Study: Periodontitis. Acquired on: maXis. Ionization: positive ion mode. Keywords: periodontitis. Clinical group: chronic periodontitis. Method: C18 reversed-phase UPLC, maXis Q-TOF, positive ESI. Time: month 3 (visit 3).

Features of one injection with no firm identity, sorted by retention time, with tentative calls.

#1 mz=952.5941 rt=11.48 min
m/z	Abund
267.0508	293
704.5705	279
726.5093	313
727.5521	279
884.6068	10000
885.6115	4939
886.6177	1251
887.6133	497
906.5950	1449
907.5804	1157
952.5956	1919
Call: Precursor loses CH3NO to 907.5804, CH2O2 to 906.5950.

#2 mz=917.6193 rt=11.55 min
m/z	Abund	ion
281.0681	3230	C13H13O7+
415.1759	5103	C23H27O7+
439.1525	1979
471.2313	5312	C34H31O2+
494.5649	4324
527.2904	10000	C27H43O10+
528.2954	2344
599.4907	2500	C35H67O7+
619.2783	2344
637.2996	2084	C36H45O10+
642.4992	2605
677.9590	2448
693.3483	4270
694.3654	2605
731.4167	3594	C44H59O9+
749.4304	9272	C44H61O10+
750.4238	5728
789.9808	5781
858.6158	2188
917.6327	3020
Call: Tentatively CC(C)(C)c1cc(CCC(=O)OCC(CO)(COC(=O)CCc2cc(C(C)(C)C)c(O)c(C(C)(C)C)c2)COC(=O)CCc2cc(C(C)(C)C)c(O)c(C(C)(C)C)c2)cc(C(C)(C)C)c1O (C56H84O10, [M+H]+). This scan alone may not settle the call.
Structure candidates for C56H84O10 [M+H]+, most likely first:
CC(C)(C)c1cc(CCC(=O)OCC(CO)(COC(=O)CCc2cc(C(C)(C)C)c(O)c(C(C)(C)C)c2)COC(=O)CCc2cc(C(C)(C)C)c(O)c(C(C)(C)C)c2)cc(C(C)(C)C)c1O: 0.60
other: 0.40

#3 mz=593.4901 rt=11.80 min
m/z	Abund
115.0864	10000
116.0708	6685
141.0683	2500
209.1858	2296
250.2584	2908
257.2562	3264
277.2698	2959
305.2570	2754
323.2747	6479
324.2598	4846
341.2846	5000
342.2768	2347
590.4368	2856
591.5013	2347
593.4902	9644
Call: No annotation.

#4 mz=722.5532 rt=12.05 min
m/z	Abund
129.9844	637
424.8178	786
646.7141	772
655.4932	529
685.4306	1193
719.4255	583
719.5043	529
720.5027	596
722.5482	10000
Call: Composition C40H77NNaO8+; not identified further. Another ion of the same compound would help confirm this.

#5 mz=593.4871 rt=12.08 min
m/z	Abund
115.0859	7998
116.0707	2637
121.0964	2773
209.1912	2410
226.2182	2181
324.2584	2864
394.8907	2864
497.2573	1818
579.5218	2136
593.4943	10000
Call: No confident match or formula.

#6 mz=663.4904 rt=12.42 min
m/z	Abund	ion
128.0324	654	C3H7NNaO3+
129.0327	479
334.2346	973
359.2581	392
403.2618	457	C21H36N2NaO4+
407.2101	414
421.2678	4358	C21H38N2NaO5+
422.2725	1357
439.2113	610
523.7686	341
524.7963	363
530.4518	407
531.4541	537
576.4586	2310
577.4651	755
593.4886	893
595.5015	414
601.4966	436	C35H66N2NaO4+
645.4787	828	C36H66N2NaO6+
661.3654	501
661.4938	741
663.4877	10000	precursor
Call: Ion formula probably C36H68N2NaO7+.
Structure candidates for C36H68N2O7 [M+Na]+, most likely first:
CC(C)CCCCCCCCCCCC(=O)OC(CCCCCCCCCCC(C)C)CC(=O)NCC(=O)NC(CO)C(=O)O: 0.39
Topostin D (D640), CCCCCCCCCCCCCC(CC(=O)NCC(=O)NC(CO)C(=O)O)OC(=O)CCCCCCCCCCCC(C)C: 0.05
other: 0.56

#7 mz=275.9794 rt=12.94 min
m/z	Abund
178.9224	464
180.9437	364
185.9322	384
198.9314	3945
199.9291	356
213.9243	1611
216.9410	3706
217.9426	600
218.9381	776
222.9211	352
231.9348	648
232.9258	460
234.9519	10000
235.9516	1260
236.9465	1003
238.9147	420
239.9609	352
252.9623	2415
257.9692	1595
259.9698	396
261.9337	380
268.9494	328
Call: Reads as inorganic or metal-containing ion.

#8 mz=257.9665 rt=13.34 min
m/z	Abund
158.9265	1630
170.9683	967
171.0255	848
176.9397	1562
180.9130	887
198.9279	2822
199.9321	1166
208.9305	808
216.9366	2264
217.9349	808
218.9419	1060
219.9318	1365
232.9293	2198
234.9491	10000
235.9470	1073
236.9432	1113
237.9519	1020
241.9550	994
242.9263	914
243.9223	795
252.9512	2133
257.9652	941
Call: Reads as inorganic or metal-containing ion. This scan alone may not settle the call.

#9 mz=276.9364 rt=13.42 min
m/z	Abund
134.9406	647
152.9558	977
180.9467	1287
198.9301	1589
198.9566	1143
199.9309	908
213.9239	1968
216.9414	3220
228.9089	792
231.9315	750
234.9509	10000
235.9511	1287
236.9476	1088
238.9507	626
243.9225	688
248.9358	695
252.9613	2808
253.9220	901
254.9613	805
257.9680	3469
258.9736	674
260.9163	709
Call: Reads as inorganic or metal-containing ion.

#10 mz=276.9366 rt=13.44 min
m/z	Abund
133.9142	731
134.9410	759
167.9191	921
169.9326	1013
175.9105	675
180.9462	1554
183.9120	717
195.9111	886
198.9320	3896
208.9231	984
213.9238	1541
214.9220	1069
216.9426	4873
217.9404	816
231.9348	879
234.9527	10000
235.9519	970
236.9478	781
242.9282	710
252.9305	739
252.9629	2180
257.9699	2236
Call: Reads as inorganic or metal-containing ion.

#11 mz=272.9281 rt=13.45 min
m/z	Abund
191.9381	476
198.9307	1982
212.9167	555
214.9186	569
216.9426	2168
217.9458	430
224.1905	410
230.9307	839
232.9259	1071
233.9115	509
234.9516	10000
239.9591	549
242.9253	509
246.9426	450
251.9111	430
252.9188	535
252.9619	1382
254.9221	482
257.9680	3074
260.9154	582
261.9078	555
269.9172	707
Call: Reads as inorganic or metal-containing ion.
